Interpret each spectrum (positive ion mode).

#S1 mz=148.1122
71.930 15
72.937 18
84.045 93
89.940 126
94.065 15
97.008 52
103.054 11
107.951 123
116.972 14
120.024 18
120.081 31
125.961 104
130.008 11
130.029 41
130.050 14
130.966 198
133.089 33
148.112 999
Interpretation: Ion formula probably C10H14N+. The call may need more than this one scan. Elutes at 0.6 min.

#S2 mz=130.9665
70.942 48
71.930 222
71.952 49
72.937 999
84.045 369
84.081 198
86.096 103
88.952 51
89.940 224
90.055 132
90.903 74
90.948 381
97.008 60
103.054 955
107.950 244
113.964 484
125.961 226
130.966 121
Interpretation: Probably not a sample metabolite as such: iron adduct ion, FeC2H5NO2+. Elutes at 0.5 min.

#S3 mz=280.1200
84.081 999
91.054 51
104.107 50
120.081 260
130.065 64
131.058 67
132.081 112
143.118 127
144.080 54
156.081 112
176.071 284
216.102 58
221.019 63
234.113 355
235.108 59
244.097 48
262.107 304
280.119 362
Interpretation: Ion formula probably C14H18NO5+. Elutes at 0.5 min.
Assigned peaks: 84.081 = C5H10N+ | 91.054 = C7H7+ | 120.081 = C8H10N+ | 130.065 = C9H8N+ | 132.081 = C9H10N+ | 144.080 = C10H10N+ | 156.081 = C11H10N+ | 176.071 = C10H10NO2+ | 216.102 = C13H14NO2+ (CH2O2 + H2O lost) | 234.113 = C13H16NO3+ (CH2O2 lost) | 244.097 = C14H14NO3+ (2 H2O lost) | 262.107 = C14H16NO4+ (H2O lost) | 280.119 = C14H18NO5+ precursor

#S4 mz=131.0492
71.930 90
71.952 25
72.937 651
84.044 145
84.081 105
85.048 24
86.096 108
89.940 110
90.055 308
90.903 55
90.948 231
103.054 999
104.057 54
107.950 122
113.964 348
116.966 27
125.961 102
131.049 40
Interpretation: Losses from the precursor: CO to 103.054. Fragments with one fitting formula: 103.054 C8H7+, 84.081 C5H10N+. Elutes at 0.5 min.

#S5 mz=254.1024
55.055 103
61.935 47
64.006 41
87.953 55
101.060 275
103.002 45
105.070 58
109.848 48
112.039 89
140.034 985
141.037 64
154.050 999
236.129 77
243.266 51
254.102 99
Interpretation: C12H16NO5+; most likely C12H15NO5 as [M+H]+. No structure assigned. Elutes at 0.9 min.
Assigned peaks: 55.055 = C4H7+ | 101.060 = C5H9O2+ | 103.002 = C3H3O4+ | 105.070 = C8H9+ | 112.039 = C5H6NO2+ | 140.034 = C6H6NO3+ | 154.050 = C7H8NO3+ | 254.102 = C12H16NO5+ precursor

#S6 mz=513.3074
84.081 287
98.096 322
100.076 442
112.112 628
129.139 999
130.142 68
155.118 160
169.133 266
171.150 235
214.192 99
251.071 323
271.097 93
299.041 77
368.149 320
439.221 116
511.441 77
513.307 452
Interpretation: Fragments with one fitting formula: 169.133 C9H17N2O+, 155.118 C8H15N2O+, 129.139 C7H17N2+, 112.112 C7H14N+, 100.076 C5H10NO+, 98.096 C6H12N+, 84.081 C5H10N+. Candidate ion formulas, none certain: C28H41N4O5+ (score 0.09, explains 79%). Elutes at 0.9 min.

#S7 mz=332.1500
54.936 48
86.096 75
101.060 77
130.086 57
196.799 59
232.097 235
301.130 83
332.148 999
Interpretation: C18H22NO5+; most likely C18H21NO5 as [M+H]+. No structure assigned. Elutes at 0.6 min.
Assigned peaks: 86.096 = C5H12N+ | 101.060 = C5H9O2+ | 130.086 = C6H12NO2+ | 232.097 = C13H14NO3+ | 301.130 = C17H19NO4+• | 332.148 = C18H22NO5+ precursor

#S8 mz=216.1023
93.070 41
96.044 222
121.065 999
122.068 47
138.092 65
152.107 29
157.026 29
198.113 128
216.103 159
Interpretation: C13H14NO2+; most likely C13H13NO2 as [M+H]+. No structure assigned. Elutes at 0.7 min.
Assigned peaks: 93.070 = C7H9+ | 96.044 = C5H6NO+ | 121.065 = C8H9O+ (C5H5NO lost) | 216.103 = C13H14NO2+ precursor

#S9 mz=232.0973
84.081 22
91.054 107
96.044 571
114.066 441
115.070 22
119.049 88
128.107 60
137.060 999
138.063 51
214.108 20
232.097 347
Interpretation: Ion formula probably C13H14NO3+. Elutes at 0.5 min.
Assigned peaks: 91.054 = C7H7+ | 96.044 = C5H6NO+ | 119.049 = C8H7O+ | 137.060 = C8H9O2+ (C5H5NO lost) | 232.097 = C13H14NO3+ precursor
Ranked candidates for C13H14NO3 [M]+: Oc1ccc[n+](CCc2ccc(O)c(O)c2)c1 (in silico), p=0.18 | something else, p=0.82

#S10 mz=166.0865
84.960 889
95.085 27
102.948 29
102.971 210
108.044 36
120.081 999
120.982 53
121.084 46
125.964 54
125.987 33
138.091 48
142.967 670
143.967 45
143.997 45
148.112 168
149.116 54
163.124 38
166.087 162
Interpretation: Likely Phenylalanine, NC(Cc1ccccc1)C(=O)O (C9H11NO2, [M+H]+). Some main peaks are unassigned, so the spectrum may be mixed. Elutes at 0.6 min.

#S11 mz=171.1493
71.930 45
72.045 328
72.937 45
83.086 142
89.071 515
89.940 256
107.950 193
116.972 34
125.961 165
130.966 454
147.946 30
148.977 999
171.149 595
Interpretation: Ion formula probably C9H19N2O+. Some main peaks are unassigned, so the spectrum may be mixed. Elutes at 0.8 min.

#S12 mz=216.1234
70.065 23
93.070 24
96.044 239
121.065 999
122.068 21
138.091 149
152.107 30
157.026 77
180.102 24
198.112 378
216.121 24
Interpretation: C10H18NO4+; most likely C10H17NO4 as [M+H]+. No structure assigned. Elutes at 0.6 min.
Assigned peaks: 96.044 = C5H6NO+ | 121.065 = C8H9O+ (C2H9NO3 lost) | 138.091 = C8H12NO+ (C2H6O3 lost) | 198.112 = C10H16NO3+ (H2O lost) | 216.121 = C10H18NO4+ precursor

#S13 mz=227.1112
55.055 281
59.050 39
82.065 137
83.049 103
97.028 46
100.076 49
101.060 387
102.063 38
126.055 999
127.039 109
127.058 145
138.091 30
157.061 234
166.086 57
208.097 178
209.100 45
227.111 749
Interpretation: C11H16NO4+; most likely C11H15NO4 as [M+H]+. No structure assigned. What was isolated is the M+1 isotope of that ion. Elutes at 0.6 min.

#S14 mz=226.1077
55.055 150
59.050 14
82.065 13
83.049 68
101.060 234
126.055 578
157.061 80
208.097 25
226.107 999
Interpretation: Ion formula probably C11H16NO4+. Elutes at 0.8 min.
Assigned peaks: 55.055 = C4H7+ | 83.049 = C5H7O+ | 101.060 = C5H9O2+ | 126.055 = C6H8NO2+ | 208.097 = C11H14NO3+ (H2O lost) | 226.107 = C11H16NO4+ precursor
Ranked candidates for C11H15NO4 [M+H]+: 5-(3-hydroxy-2-methyl-4-oxo-1-pyridinyl)pentanoic acid, Cc1c(O)c(=O)ccn1CCCCC(=O)O, p=0.35 | something else, p=0.65

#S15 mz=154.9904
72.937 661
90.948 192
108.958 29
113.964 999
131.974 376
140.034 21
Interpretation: Reads as inorganic or metal-containing ion. Elutes at 0.9 min.

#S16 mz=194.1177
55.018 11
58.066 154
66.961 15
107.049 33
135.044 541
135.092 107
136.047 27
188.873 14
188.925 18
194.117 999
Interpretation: Tentatively (4-carboxyphenyl)methyl-trimethylazanium, C[N+](C)(C)Cc1ccc(C(=O)O)cc1 (C11H16NO2, [M]+). Elutes at 0.6 min.
Assigned peaks: 58.066 = C3H8N+ | 107.049 = C7H7O+ (C4H9NO lost) | 135.044 = C8H7O2+ (C3H9N lost) | 194.117 = C11H16NO2+ precursor
Ranked candidates for C11H16NO2 [M]+: (4-carboxyphenyl)methyl-trimethylazanium, C[N+](C)(C)Cc1ccc(C(=O)O)cc1, p=0.56 | (3-carboxyphenyl)methyl-trimethylazanium, C[N+](C)(C)Cc1cccc(C(=O)O)c1, p=0.06 | something else, p=0.38

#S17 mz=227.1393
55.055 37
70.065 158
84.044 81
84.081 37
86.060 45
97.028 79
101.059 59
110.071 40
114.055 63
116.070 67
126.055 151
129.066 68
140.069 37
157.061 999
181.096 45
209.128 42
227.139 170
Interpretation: Likely pentobarbital, CCCC(C)C1(CC)C(=O)NC(=O)NC1=O (C11H18N2O3, [M+H]+). Elutes at 0.5 min.
Assigned peaks: 70.065 = C4H8N+ | 84.044 = C4H6NO+ | 86.060 = C4H8NO+ | 97.028 = C5H5O2+ | 101.059 = C5H9O2+ | 114.055 = C5H8NO2+ | 116.070 = C5H10NO2+ | 126.055 = C6H8NO2+ | 129.066 = C5H9N2O2+ (C6H10O lost) | 157.061 = C6H9N2O3+ (*C1(CC)C(=O)NC(=O)NC1=O) | 181.096 = C9H13N2O2+ (C2H6O lost) | 209.128 = C11H17N2O2+ (H2O lost) | 227.139 = C11H19N2O3+ precursor
Ranked candidates for C11H18N2O3 [M+H]+: pentobarbital, CCCC(C)C1(CC)C(=O)NC(=O)NC1=O, p=0.88 | something else, p=0.12

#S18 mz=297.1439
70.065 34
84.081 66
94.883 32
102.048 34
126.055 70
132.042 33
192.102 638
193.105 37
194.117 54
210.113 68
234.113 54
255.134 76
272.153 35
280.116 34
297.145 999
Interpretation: Composition C14H21N2O5+; not identified further. A better scan would help confirm this. Elutes at 0.5 min.
Assigned peaks: 70.065 = C4H8N+ | 84.081 = C5H10N+ | 126.055 = C6H8NO2+ | 192.102 = C11H14NO2+ | 194.117 = C11H16NO2+ | 210.113 = C11H16NO3+ (C3H5NO2 lost) | 234.113 = C13H16NO3+ (CH5NO2 lost) | 255.134 = C12H19N2O4+ (C2H2O lost) | 297.145 = C14H21N2O5+ precursor
Ranked candidates for C14H20N2O5 [M+H]+: CC(=O)NC(CCCCn1cc(O)c(=O)cc1C)C(=O)O (in silico), p=0.10 | CC(=O)NC(CCCCn1ccc(=O)c(O)c1C)C(=O)O (in silico), p=0.04 | CC(=O)NC(CCCCNCC(=O)c1ccco1)C(=O)O (in silico), p=0.04 | something else, p=0.82

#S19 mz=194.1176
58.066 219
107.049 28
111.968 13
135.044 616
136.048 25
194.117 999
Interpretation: Tentatively (4-carboxyphenyl)methyl-trimethylazanium, C[N+](C)(C)Cc1ccc(C(=O)O)cc1 (C11H16NO2, [M]+). Elutes at 0.9 min.
Assigned peaks: 58.066 = C3H8N+ | 107.049 = C7H7O+ (C4H9NO lost) | 135.044 = C8H7O2+ (C3H9N lost) | 194.117 = C11H16NO2+ precursor
Ranked candidates for C11H16NO2 [M]+: (4-carboxyphenyl)methyl-trimethylazanium, C[N+](C)(C)Cc1ccc(C(=O)O)cc1, p=0.58 | (3-carboxyphenyl)methyl-trimethylazanium, C[N+](C)(C)Cc1cccc(C(=O)O)c1, p=0.06 | something else, p=0.36

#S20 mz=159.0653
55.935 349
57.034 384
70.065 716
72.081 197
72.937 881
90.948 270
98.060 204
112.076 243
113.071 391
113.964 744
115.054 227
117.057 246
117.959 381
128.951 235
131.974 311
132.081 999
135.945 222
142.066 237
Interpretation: Reads as inorganic or metal-containing ion. A better scan would help confirm this. Elutes at 0.5 min.

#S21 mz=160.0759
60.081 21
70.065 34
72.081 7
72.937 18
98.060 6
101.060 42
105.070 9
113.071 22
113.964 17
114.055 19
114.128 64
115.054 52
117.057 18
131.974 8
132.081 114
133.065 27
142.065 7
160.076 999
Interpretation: C10H10NO+; most likely C10H9NO as [M+H]+. No structure assigned. Elutes at 0.5 min.

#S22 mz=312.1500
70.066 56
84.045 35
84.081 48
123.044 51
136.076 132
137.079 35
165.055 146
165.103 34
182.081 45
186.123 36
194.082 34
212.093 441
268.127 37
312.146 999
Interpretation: Fragments with one fitting formula: 84.081 C5H10N+, 84.045 C4H6NO+, 70.066 C4H8N+. Elutes at 0.5 min.

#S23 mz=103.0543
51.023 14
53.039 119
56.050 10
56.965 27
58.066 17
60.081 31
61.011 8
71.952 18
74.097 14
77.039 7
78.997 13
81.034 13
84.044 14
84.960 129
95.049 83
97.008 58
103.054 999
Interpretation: Composition C8H7+; not identified further. A better scan would help confirm this. Elutes at 0.5 min.

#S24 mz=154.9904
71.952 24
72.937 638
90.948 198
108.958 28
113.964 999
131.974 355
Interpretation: Reads as inorganic or metal-containing ion. Elutes at 0.6 min.

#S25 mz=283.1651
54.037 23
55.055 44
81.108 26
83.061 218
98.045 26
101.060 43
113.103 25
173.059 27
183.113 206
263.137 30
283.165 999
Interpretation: Ion formula probably C14H23N2O4+. Elutes at 1.0 min.
Assigned peaks: 55.055 = C4H7+ | 83.061 = C4H7N2+ | 101.060 = C5H9O2+ | 173.059 = C11H9O2+ | 183.113 = C9H15N2O2+ | 283.165 = C14H23N2O4+ precursor
Ranked candidates for C14H23N2O4 [M]+: Cc1n(CCCCC(=O)O)cc[n+]1CCCCC(=O)O (in silico), p=0.16 | something else, p=0.84

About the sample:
Source: Rattus
MS platform: Q Exactive
Preparation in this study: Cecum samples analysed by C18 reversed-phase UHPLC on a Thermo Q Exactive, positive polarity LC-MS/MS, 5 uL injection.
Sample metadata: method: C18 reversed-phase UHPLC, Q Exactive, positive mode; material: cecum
Study: SEED - Rat Cecum
Repository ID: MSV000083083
